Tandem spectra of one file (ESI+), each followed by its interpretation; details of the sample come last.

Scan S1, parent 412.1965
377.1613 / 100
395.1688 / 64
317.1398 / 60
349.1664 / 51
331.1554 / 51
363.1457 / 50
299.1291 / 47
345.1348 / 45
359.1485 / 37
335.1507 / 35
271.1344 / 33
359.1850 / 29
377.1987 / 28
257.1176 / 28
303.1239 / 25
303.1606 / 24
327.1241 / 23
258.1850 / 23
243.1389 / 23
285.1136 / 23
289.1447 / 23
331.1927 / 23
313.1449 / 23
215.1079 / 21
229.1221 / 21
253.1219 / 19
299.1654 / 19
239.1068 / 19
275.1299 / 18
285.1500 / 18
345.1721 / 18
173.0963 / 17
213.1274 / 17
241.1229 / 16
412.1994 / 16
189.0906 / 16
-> Ion formula C20H30NO8+; adduct and structure open. Observed at 6.6 min.

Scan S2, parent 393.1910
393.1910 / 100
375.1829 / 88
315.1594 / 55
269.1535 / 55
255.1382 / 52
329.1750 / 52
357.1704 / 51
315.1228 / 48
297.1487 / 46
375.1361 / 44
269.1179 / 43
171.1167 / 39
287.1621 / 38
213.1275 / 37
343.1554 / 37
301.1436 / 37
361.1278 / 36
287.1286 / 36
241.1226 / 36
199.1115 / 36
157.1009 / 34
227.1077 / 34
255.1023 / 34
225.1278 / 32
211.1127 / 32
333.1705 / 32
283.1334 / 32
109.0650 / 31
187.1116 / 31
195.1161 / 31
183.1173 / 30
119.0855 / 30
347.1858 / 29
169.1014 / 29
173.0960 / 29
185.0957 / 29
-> C21H29O7+; most likely C21H28O7 as [M+H]+. No structure assigned. (p = 0.83). Observed at 6.7 min.
Fragment ions: 393.1910: precursor | 357.1704: C21H25O5+ (loss of 2 H2O) | 347.1858: C20H27O5+ (loss of CH2O2) | 343.1554: C20H23O5+ (loss of CH6O2) | 333.1705: C19H25O5+ (loss of C2H4O2) | 329.1750: C20H25O4+ (loss of CH2O2 + H2O) | 315.1594: C19H23O4+ (loss of C2H6O3) | 315.1228: C18H19O5+ (loss of C3H10O2) | 301.1436: C18H21O4+ (loss of C3H8O3) | 297.1487: C19H21O3+ (loss of C2H8O4) | 287.1286: C17H19O4+ | 283.1334: C18H19O3+ | 269.1535: C18H21O2+ | 255.1382: C17H19O2+ | 241.1226: C16H17O2+ | 227.1077: C15H15O2+ | 225.1278: C16H17O+ | 213.1275: C15H17O+ | 211.1127: C15H15O+ | 199.1115: C14H15O+ | 195.1161: C15H15+ | 187.1116: C13H15O+ | 185.0957: C13H13O+ | 183.1173: C14H15+ | 173.0960: C12H13O+ | 171.1167: C13H15+ | 169.1014: C13H13+ | 157.1009: C12H13+ | 119.0855: C9H11+ | 109.0650: C7H9O+

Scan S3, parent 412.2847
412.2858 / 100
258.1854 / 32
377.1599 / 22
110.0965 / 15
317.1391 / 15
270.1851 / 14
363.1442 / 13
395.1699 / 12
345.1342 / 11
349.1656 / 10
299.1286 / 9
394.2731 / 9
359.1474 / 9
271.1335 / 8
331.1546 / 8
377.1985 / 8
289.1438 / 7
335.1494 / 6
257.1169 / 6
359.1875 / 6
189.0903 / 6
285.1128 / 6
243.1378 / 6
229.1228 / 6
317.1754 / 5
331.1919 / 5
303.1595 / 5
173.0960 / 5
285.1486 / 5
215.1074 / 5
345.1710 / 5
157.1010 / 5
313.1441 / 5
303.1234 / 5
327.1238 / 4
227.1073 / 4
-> Tentative composition C26H38NO3+. Observed at 6.8 min.

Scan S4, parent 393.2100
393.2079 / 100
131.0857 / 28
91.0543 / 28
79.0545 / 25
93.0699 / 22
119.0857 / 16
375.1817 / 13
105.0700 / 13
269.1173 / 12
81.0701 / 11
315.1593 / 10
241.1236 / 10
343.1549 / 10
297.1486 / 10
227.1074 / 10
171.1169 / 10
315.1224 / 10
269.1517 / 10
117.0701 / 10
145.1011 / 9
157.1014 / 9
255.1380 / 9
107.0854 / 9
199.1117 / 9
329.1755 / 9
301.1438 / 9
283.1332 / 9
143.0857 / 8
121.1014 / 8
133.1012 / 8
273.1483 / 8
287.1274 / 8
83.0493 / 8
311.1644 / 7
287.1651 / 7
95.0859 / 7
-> Small ions: 171.1169 C13H15+, 157.1014 C12H13+, 145.1011 C11H13+, 143.0857 C11H11+, 133.1012 C10H13+, 131.0857 C10H11+, 121.1014 C9H13+, 119.0857 C9H11+, 117.0701 C9H9+, 107.0854 C8H11+, 105.0700 C8H9+, 95.0859 C7H11+, 93.0699 C7H9+, 91.0543 C7H7+, 83.0493 C5H7O+, 81.0701 C6H9+, 79.0545 C6H7+. Candidate ion formulas, none certain: C22H33O4S+ 0.13. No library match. Observed at 6.8 min.

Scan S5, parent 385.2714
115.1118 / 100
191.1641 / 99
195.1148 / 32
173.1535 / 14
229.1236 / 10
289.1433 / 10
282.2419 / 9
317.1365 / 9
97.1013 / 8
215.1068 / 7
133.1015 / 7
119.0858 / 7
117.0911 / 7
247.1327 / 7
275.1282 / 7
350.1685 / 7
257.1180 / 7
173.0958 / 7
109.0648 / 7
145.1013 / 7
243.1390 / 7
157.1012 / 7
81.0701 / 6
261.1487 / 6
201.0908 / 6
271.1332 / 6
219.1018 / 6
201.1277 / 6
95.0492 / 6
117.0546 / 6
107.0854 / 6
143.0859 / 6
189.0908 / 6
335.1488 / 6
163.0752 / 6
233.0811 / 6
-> Tentative composition C23H38NaO3+. (p = 0.53). Observed at 6.9 min.
Fragment ions: 201.1277: C14H17O+ | 191.1641: C10H23O3+ | 189.0908: C12H13O2+ | 173.1535: C10H21O2+ | 173.0958: C12H13O+ | 163.0752: C10H11O2+ | 157.1012: C12H13+ | 145.1013: C11H13+ | 143.0859: C11H11+ | 133.1015: C10H13+ | 119.0858: C9H11+ | 117.0911: C6H13O2+ | 117.0546: C5H9O3+ | 115.1118: C7H15O+ | 109.0648: C7H9O+ | 107.0854: C8H11+ | 97.1013: C7H13+ | 95.0492: C6H7O+ | 81.0701: C6H9+

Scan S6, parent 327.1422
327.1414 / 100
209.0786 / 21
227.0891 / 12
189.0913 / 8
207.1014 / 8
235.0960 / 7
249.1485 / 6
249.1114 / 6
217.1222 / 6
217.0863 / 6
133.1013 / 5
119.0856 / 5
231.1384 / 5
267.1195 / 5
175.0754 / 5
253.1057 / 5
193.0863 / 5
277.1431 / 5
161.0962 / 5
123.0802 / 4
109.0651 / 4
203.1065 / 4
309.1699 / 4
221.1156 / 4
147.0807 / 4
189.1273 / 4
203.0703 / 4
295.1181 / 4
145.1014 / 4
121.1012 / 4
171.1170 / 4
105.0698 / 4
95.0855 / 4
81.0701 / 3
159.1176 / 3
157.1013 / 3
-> C14H24NaO7+; most likely C14H24O7 as [M+Na]+. No structure assigned. This ion alone may not settle the call. (p = 0.76). Observed at 7.2 min.
Fragment ions: 327.1414: precursor | 267.1195: C12H20NaO5+ (loss of C2H4O2) | 253.1057: C11H18NaO5+ (loss of C3H6O2) | 249.1114: C14H17O4+ (loss of H7NaO3) | 235.0960: C13H15O4+ (loss of CH9NaO3) | 227.0891: C9H16NaO5+ | 221.1156: C11H18NaO3+ | 217.0863: C13H13O3+ | 209.0786: C9H14NaO4+ | 207.1014: C12H15O3+ | 203.1065: C13H15O2+ | 203.0703: C12H11O3+ | 193.0863: C11H13O3+ | 189.1273: C13H17O+ | 189.0913: C12H13O2+ | 175.0754: C11H11O2+ | 171.1170: C13H15+ | 161.0962: C11H13O+ | 159.1176: C12H15+ | 157.1013: C12H13+ | 147.0807: C10H11O+ | 145.1014: C11H13+ | 133.1013: C10H13+ | 123.0802: C8H11O+ | 121.1012: C9H13+ | 119.0856: C9H11+ | 109.0651: C7H9O+ | 105.0698: C8H9+ | 95.0855: C7H11+ | 81.0701: C6H9+

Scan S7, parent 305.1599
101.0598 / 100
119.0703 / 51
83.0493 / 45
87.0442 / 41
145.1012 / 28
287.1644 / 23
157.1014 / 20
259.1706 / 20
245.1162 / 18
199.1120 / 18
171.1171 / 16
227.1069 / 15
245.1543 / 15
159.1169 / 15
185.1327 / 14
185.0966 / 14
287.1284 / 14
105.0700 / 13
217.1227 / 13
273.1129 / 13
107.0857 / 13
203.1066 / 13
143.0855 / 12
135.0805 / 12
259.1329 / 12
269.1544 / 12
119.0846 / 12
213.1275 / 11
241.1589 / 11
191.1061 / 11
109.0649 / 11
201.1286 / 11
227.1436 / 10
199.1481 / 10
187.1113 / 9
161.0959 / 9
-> C14H25O7+; most likely C14H24O7 as [M+H]+. No structure assigned. (p = 0.81). Observed at 7.2 min.
Fragment ions: 203.1066: C13H15O2+ | 191.1061: C12H15O2+ | 187.1113: C13H15O+ | 185.0966: C13H13O+ | 171.1171: C13H15+ | 161.0959: C11H13O+ | 159.1169: C12H15+ | 157.1014: C12H13+ | 145.1012: C11H13+ | 143.0855: C11H11+ | 135.0805: C9H11O+ | 119.0846: C9H11+ | 119.0703: C5H11O3+ | 109.0649: C7H9O+ | 107.0857: C8H11+ | 105.0700: C8H9+ | 101.0598: C5H9O2+ | 87.0442: C4H7O2+ | 83.0493: C5H7O+

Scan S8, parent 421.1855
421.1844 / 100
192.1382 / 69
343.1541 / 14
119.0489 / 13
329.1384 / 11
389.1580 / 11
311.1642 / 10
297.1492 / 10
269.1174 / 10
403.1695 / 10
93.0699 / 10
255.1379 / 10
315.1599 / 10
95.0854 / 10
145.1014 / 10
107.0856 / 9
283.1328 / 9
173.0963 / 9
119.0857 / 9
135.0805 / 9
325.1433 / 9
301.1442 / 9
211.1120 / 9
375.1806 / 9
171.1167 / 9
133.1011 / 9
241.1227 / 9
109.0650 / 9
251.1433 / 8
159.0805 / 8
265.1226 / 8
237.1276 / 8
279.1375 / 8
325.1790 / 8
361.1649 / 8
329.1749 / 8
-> Tentative composition C22H29O8+. (p = 0.81). Observed at 7.4 min.
Fragment ions: 421.1844: precursor | 375.1806: C21H27O6+ (loss of CH2O2) | 361.1649: C20H25O6+ (loss of C2H4O2) | 343.1541: C20H23O5+ (loss of C2H6O3) | 329.1749: C20H25O4+ (loss of C2H4O4) | 329.1384: C19H21O5+ (loss of C3H8O3) | 325.1790: C21H25O3+ (loss of CH4O5) | 325.1433: C20H21O4+ (loss of C2H8O4) | 315.1599: C19H23O4+ | 311.1642: C20H23O3+ | 301.1442: C18H21O4+ | 297.1492: C19H21O3+ | 283.1328: C18H19O3+ | 279.1375: C19H19O2+ | 269.1174: C17H17O3+ | 255.1379: C17H19O2+ | 251.1433: C18H19O+ | 241.1227: C16H17O2+ | 237.1276: C17H17O+ | 211.1120: C15H15O+ | 173.0963: C12H13O+ | 171.1167: C13H15+ | 159.0805: C11H11O+ | 145.1014: C11H13+ | 135.0805: C9H11O+ | 133.1011: C10H13+ | 119.0857: C9H11+ | 119.0489: C8H7O+ | 109.0650: C7H9O+ | 107.0856: C8H11+ | 95.0854: C7H11+ | 93.0699: C7H9+

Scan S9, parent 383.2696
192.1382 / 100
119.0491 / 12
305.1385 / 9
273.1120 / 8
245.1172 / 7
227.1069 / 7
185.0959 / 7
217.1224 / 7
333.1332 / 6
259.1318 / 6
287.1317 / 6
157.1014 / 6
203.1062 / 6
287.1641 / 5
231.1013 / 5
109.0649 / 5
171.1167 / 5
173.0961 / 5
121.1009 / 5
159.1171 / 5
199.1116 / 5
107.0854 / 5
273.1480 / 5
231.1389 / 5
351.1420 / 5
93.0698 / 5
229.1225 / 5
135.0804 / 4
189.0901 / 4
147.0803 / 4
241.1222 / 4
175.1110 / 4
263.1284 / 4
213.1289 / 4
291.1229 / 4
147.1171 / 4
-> Ion formula C24H35N2O2+; adduct and structure open. This scan alone may not settle the call. (p = 0.95). Observed at 7.5 min.
Fragment ions: 241.1222: C16H17O2+ | 231.1389: C15H19O2+ | 229.1225: C15H17O2+ | 227.1069: C15H15O2+ | 217.1224: C14H17O2+ | 203.1062: C13H15O2+ | 199.1116: C14H15O+ | 192.1382: C12H18NO+ | 189.0901: C12H13O2+ | 185.0959: C13H13O+ | 175.1110: C12H15O+ | 173.0961: C12H13O+ | 171.1167: C13H15+ | 159.1171: C12H15+ | 157.1014: C12H13+ | 147.1171: C11H15+ | 147.0803: C10H11O+ | 135.0804: C9H11O+ | 121.1009: C9H13+ | 119.0491: C8H7O+ | 109.0649: C7H9O+ | 107.0854: C8H11+ | 93.0698: C7H9+

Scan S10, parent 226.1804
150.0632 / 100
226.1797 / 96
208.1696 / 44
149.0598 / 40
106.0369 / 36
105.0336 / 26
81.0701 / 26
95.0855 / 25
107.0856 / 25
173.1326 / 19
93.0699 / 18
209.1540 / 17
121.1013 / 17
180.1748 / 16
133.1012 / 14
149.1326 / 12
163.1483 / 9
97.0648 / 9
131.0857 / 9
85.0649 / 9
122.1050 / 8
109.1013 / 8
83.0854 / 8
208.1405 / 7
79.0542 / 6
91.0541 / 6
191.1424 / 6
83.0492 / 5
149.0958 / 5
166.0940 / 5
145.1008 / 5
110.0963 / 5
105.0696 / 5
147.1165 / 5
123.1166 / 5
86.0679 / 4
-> Ion formula C13H24NO2+; adduct and structure open. This scan alone may not settle the call. (p = 0.98). Observed at 7.5 min.
Fragment ions: 226.1797: precursor | 209.1540: C13H21O2+ (loss of NH3) | 208.1696: C13H22NO+ (loss of H2O) | 191.1424: C13H19O+ (loss of H2O + NH3) | 180.1748: C12H22N+ (loss of CH2O2) | 173.1326: C13H17+ (loss of 2 H2O + NH3) | 163.1483: C12H19+ (loss of CH5NO2) | 149.1326: C11H17+ (loss of C2H7NO2) | 149.0958: C10H13O+ (loss of C3H11NO) | 147.1165: C11H15+ (loss of C2H9NO2) | 145.1008: C11H13+ (loss of C2H11NO2) | 133.1012: C10H13+ (loss of C3H11NO2) | 131.0857: C10H11+ (loss of C3H13NO2) | 123.1166: C9H15+ | 121.1013: C9H13+ | 110.0963: C7H12N+ | 109.1013: C8H13+ | 107.0856: C8H11+ | 105.0696: C8H9+ | 105.0336: C7H5O+ | 97.0648: C6H9O+ | 95.0855: C7H11+ | 93.0699: C7H9+ | 91.0541: C7H7+ | 85.0649: C5H9O+ | 83.0854: C6H11+ | 83.0492: C5H7O+ | 81.0701: C6H9+ | 79.0542: C6H7+

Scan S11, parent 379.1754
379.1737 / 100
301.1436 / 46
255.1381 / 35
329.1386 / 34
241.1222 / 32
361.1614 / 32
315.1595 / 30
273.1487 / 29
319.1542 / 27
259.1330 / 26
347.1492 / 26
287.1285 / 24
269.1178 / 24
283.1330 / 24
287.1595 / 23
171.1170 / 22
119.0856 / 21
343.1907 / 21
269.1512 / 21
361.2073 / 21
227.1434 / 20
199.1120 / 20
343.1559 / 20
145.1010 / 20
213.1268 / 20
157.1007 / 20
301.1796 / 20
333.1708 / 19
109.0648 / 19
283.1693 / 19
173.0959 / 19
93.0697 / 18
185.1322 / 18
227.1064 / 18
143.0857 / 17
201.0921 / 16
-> C20H27O7+; most likely C20H26O7 as [M+H]+. No structure assigned. (p = 0.89). Observed at 7.5 min.
Fragment ions: 379.1737: precursor | 347.1492: C19H23O6+ (loss of CH4O) | 333.1708: C19H25O5+ (loss of CH2O2) | 329.1386: C19H21O5+ (loss of CH6O2) | 319.1542: C18H23O5+ (loss of C2H4O2) | 315.1595: C19H23O4+ (loss of CH2O2 + H2O) | 301.1796: C19H25O3+ (loss of CH2O4) | 301.1436: C18H21O4+ (loss of C2H6O3) | 287.1285: C17H19O4+ (loss of C3H8O3) | 283.1693: C19H23O2+ (loss of CH4O5) | 283.1330: C18H19O3+ (loss of C2H8O4) | 273.1487: C17H21O3+ | 269.1178: C17H17O3+ | 259.1330: C16H19O3+ | 255.1381: C17H19O2+ | 241.1222: C16H17O2+ | 227.1434: C16H19O+ | 227.1064: C15H15O2+ | 213.1268: C15H17O+ | 199.1120: C14H15O+ | 185.1322: C14H17+ | 173.0959: C12H13O+ | 171.1170: C13H15+ | 157.1007: C12H13+ | 145.1010: C11H13+ | 143.0857: C11H11+ | 119.0856: C9H11+ | 109.0648: C7H9O+ | 93.0697: C7H9+

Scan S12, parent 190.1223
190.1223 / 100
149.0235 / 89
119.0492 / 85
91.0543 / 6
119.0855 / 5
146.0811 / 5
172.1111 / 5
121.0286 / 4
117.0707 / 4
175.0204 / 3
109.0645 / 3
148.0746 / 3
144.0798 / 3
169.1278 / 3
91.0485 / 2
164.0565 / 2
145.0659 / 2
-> Small ions: 119.0855 C9H11+, 91.0543 C7H7+. No confident formula. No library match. Observed at 7.9 min.

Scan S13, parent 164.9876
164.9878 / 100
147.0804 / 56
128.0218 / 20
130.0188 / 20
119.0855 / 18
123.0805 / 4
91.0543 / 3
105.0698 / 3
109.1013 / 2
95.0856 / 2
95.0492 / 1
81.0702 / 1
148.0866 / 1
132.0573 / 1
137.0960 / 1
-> No confident formula. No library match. Observed at 8.0 min.

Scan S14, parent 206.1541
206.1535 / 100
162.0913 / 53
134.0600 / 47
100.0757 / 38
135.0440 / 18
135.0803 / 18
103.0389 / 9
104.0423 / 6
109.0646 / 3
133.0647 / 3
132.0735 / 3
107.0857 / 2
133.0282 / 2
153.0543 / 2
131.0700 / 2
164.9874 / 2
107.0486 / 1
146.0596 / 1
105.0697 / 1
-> C13H20NO+; most likely C13H19NO as [M+H]+. No structure assigned. (p = 0.71). Observed at 8.1 min.
Fragment ions: 206.1535: precursor | 162.0913: C10H12NO+ (loss of C3H8) | 135.0803: C9H11O+ (loss of C4H9N) | 134.0600: C8H8NO+ (loss of C5H12) | 133.0647: C9H9O+ (loss of C4H11N) | 109.0646: C7H9O+ (loss of C6H11N) | 107.0857: C8H11+ (loss of C5H9NO) | 100.0757: C5H10NO+

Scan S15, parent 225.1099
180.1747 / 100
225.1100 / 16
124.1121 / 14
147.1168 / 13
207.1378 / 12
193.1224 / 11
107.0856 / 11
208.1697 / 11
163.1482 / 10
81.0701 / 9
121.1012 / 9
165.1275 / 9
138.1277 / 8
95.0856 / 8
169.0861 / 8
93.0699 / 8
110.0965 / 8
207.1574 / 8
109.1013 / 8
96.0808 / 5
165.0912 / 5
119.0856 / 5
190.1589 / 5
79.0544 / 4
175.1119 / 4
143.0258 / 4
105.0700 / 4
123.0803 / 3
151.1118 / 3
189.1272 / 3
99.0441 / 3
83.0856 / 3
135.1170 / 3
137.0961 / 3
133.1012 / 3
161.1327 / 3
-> C10H18NaO4+; most likely C10H18O4 as [M+Na]+. No structure assigned. Much of the strong signal is not assigned to this ion. Observed at 8.3 min.

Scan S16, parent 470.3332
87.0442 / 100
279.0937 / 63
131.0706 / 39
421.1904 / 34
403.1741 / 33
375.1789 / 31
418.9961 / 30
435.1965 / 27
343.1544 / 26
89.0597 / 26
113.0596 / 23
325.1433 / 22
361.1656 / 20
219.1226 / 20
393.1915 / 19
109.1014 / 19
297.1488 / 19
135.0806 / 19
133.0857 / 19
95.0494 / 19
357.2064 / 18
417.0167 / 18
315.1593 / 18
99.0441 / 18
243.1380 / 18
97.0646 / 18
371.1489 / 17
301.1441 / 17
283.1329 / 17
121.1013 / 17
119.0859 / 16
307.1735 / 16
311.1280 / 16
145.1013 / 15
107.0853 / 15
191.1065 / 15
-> Small ions: 145.1013 C11H13+, 135.0806 C9H11O+, 133.0857 C6H13O3+, 131.0706 C6H11O3+, 121.1013 C9H13+, 119.0859 C9H11+, 113.0596 C6H9O2+, 109.1014 C8H13+, 107.0853 C8H11+, 99.0441 C5H7O2+, 97.0646 C6H9O+, 95.0494 C6H7O+, 89.0597 C4H9O2+, 87.0442 C4H7O2+. No confident formula. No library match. Observed at 8.4 min.

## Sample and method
Source given for the study: environmental samples
Instrument: Q Exactive
Preparation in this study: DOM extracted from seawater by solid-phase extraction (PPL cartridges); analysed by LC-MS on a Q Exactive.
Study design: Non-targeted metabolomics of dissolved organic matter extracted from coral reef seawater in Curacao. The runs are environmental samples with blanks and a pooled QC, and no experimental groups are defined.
Run details: setting: coral reef; method: Q Exactive LC-MS; extract: solid-phase extraction (PPL); material: coral reef seawater dissolved organic matter
Title: DOM - Curacao Coral Reef
